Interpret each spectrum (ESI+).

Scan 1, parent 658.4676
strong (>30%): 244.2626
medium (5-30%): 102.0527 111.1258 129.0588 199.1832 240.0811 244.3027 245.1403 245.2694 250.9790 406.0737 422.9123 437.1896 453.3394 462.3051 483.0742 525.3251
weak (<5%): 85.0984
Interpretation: Ion formula probably C39H64NO7+. Eluted at 5.8 min.

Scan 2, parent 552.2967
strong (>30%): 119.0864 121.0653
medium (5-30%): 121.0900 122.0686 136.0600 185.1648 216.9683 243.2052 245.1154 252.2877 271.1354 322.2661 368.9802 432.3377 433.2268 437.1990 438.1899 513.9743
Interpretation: Small ions: 121.0653 C8H9O+, 119.0864 C9H11+. Eluted at 6.1 min.

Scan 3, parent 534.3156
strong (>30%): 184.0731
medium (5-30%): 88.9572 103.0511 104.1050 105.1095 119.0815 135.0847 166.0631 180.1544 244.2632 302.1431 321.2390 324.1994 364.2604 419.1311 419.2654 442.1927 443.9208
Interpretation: Small ions: 119.0815 C4H11N2O2+. Eluted at 5.6 min.

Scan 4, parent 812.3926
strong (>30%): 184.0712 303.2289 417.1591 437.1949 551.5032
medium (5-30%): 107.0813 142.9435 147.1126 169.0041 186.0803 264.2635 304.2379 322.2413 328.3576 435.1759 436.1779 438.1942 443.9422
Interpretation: Small ions: 147.1126 C6H15N2O2+, 107.0813 C3H11N2O2+. Eluted at 6.0 min.

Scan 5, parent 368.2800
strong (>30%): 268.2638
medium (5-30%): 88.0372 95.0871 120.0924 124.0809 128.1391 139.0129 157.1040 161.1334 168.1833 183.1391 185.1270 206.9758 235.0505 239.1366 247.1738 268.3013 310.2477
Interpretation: Ion formula C21H38NO4+; adduct and structure open. Eluted at 6.2 min.

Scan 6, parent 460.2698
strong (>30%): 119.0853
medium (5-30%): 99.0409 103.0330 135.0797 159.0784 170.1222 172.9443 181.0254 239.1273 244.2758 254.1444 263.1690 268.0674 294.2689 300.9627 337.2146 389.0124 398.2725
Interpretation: Small ions: 119.0853 C9H11+. Eluted at 5.6 min.

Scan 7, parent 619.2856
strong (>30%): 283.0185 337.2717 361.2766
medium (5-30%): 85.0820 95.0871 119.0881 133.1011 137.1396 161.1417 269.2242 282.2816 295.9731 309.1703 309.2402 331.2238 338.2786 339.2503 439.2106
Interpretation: Small ions: 133.1011 C10H13+. Eluted at 6.3 min.

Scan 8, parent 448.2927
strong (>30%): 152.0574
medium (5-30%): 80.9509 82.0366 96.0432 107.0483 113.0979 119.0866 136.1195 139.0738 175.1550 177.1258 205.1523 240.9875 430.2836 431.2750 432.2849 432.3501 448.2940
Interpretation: Ion formula probably C23H38N5O4+. Estimated probability 0.54. Eluted at 5.6 min.
Assigned peaks: 119.0866 = C9H11+; 152.0574 = C5H6N5O+; 175.1550 = C7H19N4O+; 430.2836 = C23H36N5O3+; 448.2940 = C23H38N5O4+ (precursor)

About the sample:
Organism listed for the study: Homo sapiens
Acquired on: maXis
Study design: Co-cultures of cystic fibrosis sputum samples with fermented food samples were grown in the WinCF system. Designs include fermented foods alone, sputum alone, sputum with food, and fermented foods at varying pH.
Food sample: FF13
Material: fermented food
Dataset: CF Sputum vs. Food
Accession: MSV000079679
